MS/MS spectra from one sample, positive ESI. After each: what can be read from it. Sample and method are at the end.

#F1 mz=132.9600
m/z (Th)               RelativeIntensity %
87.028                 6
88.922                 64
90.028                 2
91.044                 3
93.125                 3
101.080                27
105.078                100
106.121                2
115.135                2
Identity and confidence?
Reads as inorganic or metal-containing ion. A better scan would help confirm this. Retention 663 s.

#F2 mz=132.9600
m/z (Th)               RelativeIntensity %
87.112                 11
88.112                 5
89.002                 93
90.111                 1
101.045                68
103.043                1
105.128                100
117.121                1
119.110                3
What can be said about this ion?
Reads as inorganic or metal-containing ion. A better scan would help confirm this. Retention 670 s.

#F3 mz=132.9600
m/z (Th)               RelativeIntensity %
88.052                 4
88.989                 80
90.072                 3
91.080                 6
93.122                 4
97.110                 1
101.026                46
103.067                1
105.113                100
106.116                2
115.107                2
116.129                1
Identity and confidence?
Reads as inorganic or metal-containing ion. A better scan would help confirm this. Retention 669 s.

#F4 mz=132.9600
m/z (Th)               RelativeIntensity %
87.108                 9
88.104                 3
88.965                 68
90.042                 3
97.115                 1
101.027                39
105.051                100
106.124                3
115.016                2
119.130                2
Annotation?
Reads as inorganic or metal-containing ion. A better scan would help confirm this. Retention 664 s.

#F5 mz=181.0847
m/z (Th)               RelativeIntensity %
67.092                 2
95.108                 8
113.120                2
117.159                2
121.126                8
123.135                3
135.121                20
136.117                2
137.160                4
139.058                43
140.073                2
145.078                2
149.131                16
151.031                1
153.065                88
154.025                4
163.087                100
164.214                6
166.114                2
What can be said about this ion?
Best ion formula, uncertain: C10H13O3+. A better scan would help confirm this. Some main peaks are unassigned, so the spectrum may be mixed. Retention 670 s.

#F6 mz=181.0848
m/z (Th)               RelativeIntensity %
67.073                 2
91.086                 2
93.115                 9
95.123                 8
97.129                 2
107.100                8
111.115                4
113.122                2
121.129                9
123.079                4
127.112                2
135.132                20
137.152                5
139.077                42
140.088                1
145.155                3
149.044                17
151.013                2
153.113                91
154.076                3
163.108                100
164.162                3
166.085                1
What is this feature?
Best ion formula, uncertain: C10H13O3+. A better scan would help confirm this. Some main peaks are unassigned, so the spectrum may be mixed. Retention 670 s.

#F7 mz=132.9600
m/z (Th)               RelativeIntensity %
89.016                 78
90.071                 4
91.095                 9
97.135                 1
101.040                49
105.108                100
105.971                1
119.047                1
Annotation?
Reads as inorganic or metal-containing ion. A better scan would help confirm this. Retention 668 s.

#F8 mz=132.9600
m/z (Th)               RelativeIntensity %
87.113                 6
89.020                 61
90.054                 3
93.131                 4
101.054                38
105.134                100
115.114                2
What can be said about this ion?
Reads as inorganic or metal-containing ion. A better scan would help confirm this. Retention 666 s.

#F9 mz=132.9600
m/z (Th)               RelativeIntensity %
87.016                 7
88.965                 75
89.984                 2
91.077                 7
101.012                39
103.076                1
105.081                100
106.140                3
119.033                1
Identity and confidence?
Reads as inorganic or metal-containing ion. A better scan would help confirm this. Retention 667 s.

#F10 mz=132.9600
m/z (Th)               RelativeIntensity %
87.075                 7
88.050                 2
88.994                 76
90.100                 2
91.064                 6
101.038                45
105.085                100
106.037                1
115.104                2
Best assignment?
Reads as inorganic or metal-containing ion. A better scan would help confirm this. Retention 665 s.

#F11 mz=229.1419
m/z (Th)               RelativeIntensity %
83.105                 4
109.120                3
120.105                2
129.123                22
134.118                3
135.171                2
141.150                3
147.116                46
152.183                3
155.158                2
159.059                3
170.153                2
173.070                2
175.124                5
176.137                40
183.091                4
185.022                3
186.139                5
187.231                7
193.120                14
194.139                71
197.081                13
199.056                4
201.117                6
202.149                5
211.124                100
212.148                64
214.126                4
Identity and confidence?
Best ion formula, uncertain: C12H21O4+. A better scan would help confirm this. Some main peaks are unassigned, so the spectrum may be mixed. Retention 667 s.

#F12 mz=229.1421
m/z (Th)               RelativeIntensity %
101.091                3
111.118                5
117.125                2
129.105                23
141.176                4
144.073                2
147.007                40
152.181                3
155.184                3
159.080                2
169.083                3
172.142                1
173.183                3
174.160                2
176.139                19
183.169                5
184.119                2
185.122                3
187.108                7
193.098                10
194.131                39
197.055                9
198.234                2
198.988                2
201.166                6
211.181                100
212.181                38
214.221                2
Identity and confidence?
Best ion formula, uncertain: C12H21O4+. A better scan would help confirm this. Some main peaks are unassigned, so the spectrum may be mixed. Retention 665 s.

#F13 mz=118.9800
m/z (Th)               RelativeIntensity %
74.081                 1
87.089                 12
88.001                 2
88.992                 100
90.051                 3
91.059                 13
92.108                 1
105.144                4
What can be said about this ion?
Reads as inorganic or metal-containing ion. A better scan would help confirm this. Retention 668 s.

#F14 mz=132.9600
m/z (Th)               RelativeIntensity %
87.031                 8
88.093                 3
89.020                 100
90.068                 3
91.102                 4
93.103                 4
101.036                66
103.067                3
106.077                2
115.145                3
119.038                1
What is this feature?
Reads as inorganic or metal-containing ion. A better scan would help confirm this. Retention 671 s.

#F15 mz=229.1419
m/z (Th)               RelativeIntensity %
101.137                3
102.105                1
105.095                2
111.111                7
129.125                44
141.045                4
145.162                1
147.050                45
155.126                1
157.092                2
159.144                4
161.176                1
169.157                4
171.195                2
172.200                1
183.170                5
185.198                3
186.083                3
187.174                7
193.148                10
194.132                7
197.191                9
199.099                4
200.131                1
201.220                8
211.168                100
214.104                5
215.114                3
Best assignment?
Best ion formula, uncertain: C12H21O4+. A better scan would help confirm this. Some main peaks are unassigned, so the spectrum may be mixed. Retention 663 s.

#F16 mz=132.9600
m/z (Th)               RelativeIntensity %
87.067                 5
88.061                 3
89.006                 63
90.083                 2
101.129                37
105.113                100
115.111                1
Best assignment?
Reads as inorganic or metal-containing ion. A better scan would help confirm this. Retention 663 s.

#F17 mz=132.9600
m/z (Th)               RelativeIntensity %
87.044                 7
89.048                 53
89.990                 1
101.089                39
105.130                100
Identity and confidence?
Reads as inorganic or metal-containing ion. A better scan would help confirm this. Retention 662 s.

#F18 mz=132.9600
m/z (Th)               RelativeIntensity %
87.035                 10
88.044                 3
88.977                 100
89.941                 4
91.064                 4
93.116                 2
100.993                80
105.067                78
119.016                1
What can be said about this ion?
Reads as inorganic or metal-containing ion. A better scan would help confirm this. Retention 672 s.

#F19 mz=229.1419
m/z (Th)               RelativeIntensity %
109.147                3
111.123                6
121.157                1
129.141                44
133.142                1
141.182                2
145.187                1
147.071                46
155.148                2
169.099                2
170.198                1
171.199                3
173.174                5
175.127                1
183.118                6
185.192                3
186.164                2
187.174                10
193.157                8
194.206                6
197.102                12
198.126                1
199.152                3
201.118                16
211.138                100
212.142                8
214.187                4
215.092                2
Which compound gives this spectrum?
Best ion formula, uncertain: C12H21O4+. A better scan would help confirm this. Some main peaks are unassigned, so the spectrum may be mixed. Retention 662 s.

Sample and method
Organism: Homo sapiens
MS platform: LTQ Orbitrap Velos (Thermo Scientific)
Preparation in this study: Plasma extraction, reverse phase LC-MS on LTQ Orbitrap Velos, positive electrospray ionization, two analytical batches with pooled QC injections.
Material: maternal plasma
Study: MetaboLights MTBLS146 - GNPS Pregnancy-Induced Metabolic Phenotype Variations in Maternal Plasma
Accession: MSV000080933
